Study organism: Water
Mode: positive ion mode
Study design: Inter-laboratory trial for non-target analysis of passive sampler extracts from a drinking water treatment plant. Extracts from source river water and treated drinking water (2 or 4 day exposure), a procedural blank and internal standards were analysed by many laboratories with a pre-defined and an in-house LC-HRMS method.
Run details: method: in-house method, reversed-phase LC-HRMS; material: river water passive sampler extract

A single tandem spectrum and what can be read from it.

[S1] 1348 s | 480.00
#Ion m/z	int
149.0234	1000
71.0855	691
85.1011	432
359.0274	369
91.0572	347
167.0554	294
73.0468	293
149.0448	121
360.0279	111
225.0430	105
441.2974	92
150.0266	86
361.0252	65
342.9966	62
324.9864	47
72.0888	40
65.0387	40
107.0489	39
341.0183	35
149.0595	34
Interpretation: Likely inorganic or metal-containing ion. A better scan would help confirm this.
